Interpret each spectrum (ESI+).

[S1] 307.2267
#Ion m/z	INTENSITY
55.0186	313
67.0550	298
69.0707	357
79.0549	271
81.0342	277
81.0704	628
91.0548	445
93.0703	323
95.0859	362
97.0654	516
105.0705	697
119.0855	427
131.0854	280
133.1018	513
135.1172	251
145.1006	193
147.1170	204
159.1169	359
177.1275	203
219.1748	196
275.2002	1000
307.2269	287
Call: The ion is C19H31O3+. Estimated probability 1.00.
Peaks:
307.2269: C19H31O3+ (precursor)
219.1748: C15H23O+ loss of C4H8O2
177.1275: C12H17O+
159.1169: C12H15+
147.1170: C11H15+
135.1172: C10H15+
133.1018: C10H13+
131.0854: C10H11+
119.0855: C9H11+
105.0705: C8H9+
97.0654: C6H9O+
95.0859: C7H11+
93.0703: C7H9+
91.0548: C7H7+
81.0704: C6H9+
81.0342: C5H5O+
79.0549: C6H7+
69.0707: C5H9+
67.0550: C5H7+
55.0186: C3H3O+

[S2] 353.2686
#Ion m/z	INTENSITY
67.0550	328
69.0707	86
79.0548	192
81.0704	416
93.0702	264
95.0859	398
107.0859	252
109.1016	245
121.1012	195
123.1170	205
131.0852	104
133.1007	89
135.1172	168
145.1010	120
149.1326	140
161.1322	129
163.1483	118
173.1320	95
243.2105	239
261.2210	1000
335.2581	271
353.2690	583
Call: The ion is C21H37O4+. Estimated probability 1.00.
Peaks:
353.2690: C21H37O4+ (precursor)
335.2581: C21H35O3+ loss of H2O
243.2105: C18H27+
163.1483: C12H19+
161.1322: C12H17+
149.1326: C11H17+
145.1010: C11H13+
135.1172: C10H15+
133.1007: C10H13+
131.0852: C10H11+
123.1170: C9H15+
121.1012: C9H13+
109.1016: C8H13+
107.0859: C8H11+
95.0859: C7H11+
93.0702: C7H9+
81.0704: C6H9+
79.0548: C6H7+
69.0707: C5H9+
67.0550: C5H7+

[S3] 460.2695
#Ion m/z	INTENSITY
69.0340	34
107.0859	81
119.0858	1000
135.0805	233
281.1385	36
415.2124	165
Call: Precursor loses C2H7N to 415.2124. Ranked ion formulas (unconfirmed): C26H38NO6+, score 0.87. Assuming C26H38NO6+: assigned ions: 415.2124 C24H31O6+, 135.0805 C9H11O+, 119.0858 C9H11+, 107.0859 C8H11+. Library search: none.

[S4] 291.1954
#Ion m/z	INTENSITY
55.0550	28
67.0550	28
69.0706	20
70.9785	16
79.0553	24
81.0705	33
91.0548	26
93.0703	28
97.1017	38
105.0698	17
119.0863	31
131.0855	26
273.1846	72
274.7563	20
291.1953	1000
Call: The ion is C18H27O3+. Estimated probability 1.00.
Peaks:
291.1953: C18H27O3+ (precursor)
131.0855: C10H11+
119.0863: C9H11+
105.0698: C8H9+
97.1017: C7H13+
93.0703: C7H9+
91.0548: C7H7+
81.0705: C6H9+
79.0553: C6H7+
69.0706: C5H9+
67.0550: C5H7+
55.0550: C4H7+

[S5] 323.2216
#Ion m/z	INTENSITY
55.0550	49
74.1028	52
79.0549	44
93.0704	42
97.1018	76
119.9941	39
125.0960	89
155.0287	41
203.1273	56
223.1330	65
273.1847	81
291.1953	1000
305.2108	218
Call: The ion is C19H31O4+.

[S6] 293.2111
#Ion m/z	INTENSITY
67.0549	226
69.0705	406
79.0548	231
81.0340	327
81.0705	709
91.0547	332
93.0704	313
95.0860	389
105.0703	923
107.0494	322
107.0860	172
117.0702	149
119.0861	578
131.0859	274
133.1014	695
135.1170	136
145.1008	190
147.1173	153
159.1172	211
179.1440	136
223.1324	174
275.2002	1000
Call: The ion is C18H29O3+. Estimated probability 1.00.
Peaks:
179.1440: C12H19O+
159.1172: C12H15+
147.1173: C11H15+
145.1008: C11H13+
135.1170: C10H15+
133.1014: C10H13+
131.0859: C10H11+
119.0861: C9H11+
117.0702: C9H9+
107.0860: C8H11+
107.0494: C7H7O+
105.0703: C8H9+
95.0860: C7H11+
93.0704: C7H9+
91.0547: C7H7+
81.0705: C6H9+
81.0340: C5H5O+
79.0548: C6H7+
69.0705: C5H9+
67.0549: C5H7+

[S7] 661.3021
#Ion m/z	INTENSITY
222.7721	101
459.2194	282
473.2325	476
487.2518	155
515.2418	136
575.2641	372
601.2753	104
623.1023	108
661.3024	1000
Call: Ranked ion formulas (unconfirmed): C33H50NaO10S+, score 0.57. If right, neutral C33H50O10S, [M+Na]+. Assuming C33H50NaO10S+: assigned ions: 473.2325 C30H33O5+, 459.2194 C24H36NaO5S+. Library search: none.

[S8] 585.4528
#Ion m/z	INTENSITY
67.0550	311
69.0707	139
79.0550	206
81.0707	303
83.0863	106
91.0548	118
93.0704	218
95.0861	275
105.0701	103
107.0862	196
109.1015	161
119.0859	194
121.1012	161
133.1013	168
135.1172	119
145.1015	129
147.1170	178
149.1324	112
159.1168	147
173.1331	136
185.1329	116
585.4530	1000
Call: Tentative composition C37H61O5+.
Peaks:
585.4530: C37H61O5+ (precursor)
185.1329: C14H17+
173.1331: C13H17+
159.1168: C12H15+
149.1324: C11H17+
147.1170: C11H15+
145.1015: C11H13+
135.1172: C10H15+
133.1013: C10H13+
121.1012: C9H13+
119.0859: C9H11+
109.1015: C8H13+
107.0862: C8H11+
105.0701: C8H9+
95.0861: C7H11+
93.0704: C7H9+
91.0548: C7H7+
83.0863: C6H11+
81.0707: C6H9+
79.0550: C6H7+
69.0707: C5H9+
67.0550: C5H7+

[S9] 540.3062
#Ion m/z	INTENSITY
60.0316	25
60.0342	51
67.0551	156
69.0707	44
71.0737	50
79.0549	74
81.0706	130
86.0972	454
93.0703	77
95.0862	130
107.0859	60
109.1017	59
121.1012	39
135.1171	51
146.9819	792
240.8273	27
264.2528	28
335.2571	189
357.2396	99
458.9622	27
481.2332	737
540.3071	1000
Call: A weak lead: LPC 18:3, C26H48NO7P, [M+Na]+. Estimated probability 0.63.
Peaks:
540.3071: C26H48NNaO7P+ (precursor)
481.2332: C23H39NaO7P+ loss of C3H9N
335.2571: C19H36NaO3+
146.9819: C2H5NaO4P+
135.1171: C10H15+
121.1012: C9H13+
109.1017: C8H13+
107.0859: C8H11+
95.0862: C7H11+
93.0703: C7H9+
86.0972: C5H12N+
81.0706: C6H9+
79.0549: C6H7+
69.0707: C5H9+
67.0551: C5H7+

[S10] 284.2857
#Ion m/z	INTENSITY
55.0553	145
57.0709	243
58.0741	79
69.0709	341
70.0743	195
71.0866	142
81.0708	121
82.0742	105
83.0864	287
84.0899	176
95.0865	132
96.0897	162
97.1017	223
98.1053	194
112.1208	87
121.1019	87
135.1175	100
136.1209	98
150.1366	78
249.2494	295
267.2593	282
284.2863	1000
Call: Precursor loses NH3 to 267.2593, H2O + NH3 to 249.2494. No confident formula. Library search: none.

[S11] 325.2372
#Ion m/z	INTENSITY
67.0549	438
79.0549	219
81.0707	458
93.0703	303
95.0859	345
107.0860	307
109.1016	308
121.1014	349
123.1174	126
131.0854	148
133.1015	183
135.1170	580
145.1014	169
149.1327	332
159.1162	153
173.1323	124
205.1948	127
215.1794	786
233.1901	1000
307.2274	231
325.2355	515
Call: Precursor loses H2O to 307.2274. Small ions: 149.1327 C11H17+, 135.1170 C10H15+, 133.1015 C10H13+, 123.1174 C9H15+, 121.1014 C9H13+, 109.1016 C8H13+, 107.0860 C8H11+, 95.0859 C7H11+, 93.0703 C7H9+, 79.0549 C6H7+. No confident formula. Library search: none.

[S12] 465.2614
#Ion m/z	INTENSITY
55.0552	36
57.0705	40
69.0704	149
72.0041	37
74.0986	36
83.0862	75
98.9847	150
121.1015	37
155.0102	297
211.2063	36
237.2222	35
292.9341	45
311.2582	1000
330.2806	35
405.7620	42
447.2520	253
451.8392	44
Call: A weak lead: LPG 16:1, C22H43O9P, [M+H-H2O]+. Estimated probability 0.59.
Peaks:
447.2520: C22H40O7P+ loss of H2O
311.2582: C19H35O3+
155.0102: C3H8O5P+
98.9847: H4O4P+
83.0862: C6H11+
69.0704: C5H9+
57.0705: C4H9+

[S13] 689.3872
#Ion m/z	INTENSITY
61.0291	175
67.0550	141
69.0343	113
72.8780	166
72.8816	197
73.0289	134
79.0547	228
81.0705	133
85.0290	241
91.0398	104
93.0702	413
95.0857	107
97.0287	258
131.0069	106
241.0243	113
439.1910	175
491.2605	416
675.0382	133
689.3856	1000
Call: Tentative composition C36H58NaO11+. Estimated probability 0.56.
Peaks:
689.3856: C36H58NaO11+ (precursor)
97.0287: C5H5O2+
95.0857: C7H11+
93.0702: C7H9+
91.0398: C3H7O3+
85.0290: C4H5O2+
81.0705: C6H9+
79.0547: C6H7+
73.0289: C3H5O2+
69.0343: C4H5O+
67.0550: C5H7+
61.0291: C2H5O2+

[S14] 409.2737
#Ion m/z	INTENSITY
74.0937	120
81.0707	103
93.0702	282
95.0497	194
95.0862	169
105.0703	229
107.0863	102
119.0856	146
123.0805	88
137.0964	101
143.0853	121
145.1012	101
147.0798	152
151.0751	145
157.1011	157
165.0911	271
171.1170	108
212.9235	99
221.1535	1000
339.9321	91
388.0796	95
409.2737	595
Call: Likely formula C27H36O3 ([M+H]+, ion C27H37O3+). Estimated probability 0.75.
Ranked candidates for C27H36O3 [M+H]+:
21% Apo-10'-violaxanthal, CC(C=CC=O)=CC=CC=C(C)C=CC=C(C)C=CC12OC1(C)CC(O)CC2(C)C
5% CC(C=CC=O)=CC=CC=C(C)C=CC=C(C)C1C=C2C(C)(C)CC(O)CC2(C)O1 (in silico)
3% CC(=O)CCCC(C)(C)C(=O)C=CC(C)=CC=CC(C)=CC=CC=C(C)C=CC=O
71% something else
Peaks:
409.2737: C27H37O3+ (precursor)
221.1535: C14H21O2+
171.1170: C13H15+
165.0911: C10H13O2+
157.1011: C12H13+
151.0751: C9H11O2+
145.1012: C11H13+
143.0853: C11H11+
137.0964: C9H13O+
123.0805: C8H11O+
119.0856: C9H11+
107.0863: C8H11+
105.0703: C8H9+
95.0862: C7H11+
95.0497: C6H7O+
93.0702: C7H9+
81.0707: C6H9+

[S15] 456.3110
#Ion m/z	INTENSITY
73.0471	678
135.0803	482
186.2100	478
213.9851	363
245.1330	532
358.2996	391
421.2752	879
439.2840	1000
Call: Tentative composition C28H42NO4+.

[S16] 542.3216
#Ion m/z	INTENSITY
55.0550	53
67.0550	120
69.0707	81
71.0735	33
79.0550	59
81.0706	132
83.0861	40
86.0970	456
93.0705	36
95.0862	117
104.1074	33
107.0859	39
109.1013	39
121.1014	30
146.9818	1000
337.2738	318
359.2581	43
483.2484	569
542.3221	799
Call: Likely the lipid LPC 18:2 (C26H50NO7P, [M+Na]+). Estimated probability 0.85.
Peaks:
542.3221: C26H50NNaO7P+ (precursor)
483.2484: C23H41NaO7P+ loss of C3H9N
359.2581: C23H35O3+
337.2738: C21H37O3+
146.9818: C2H5NaO4P+
95.0862: C7H11+
86.0970: C5H12N+
81.0706: C6H9+
79.0550: C6H7+
69.0707: C5H9+
67.0550: C5H7+
55.0550: C4H7+
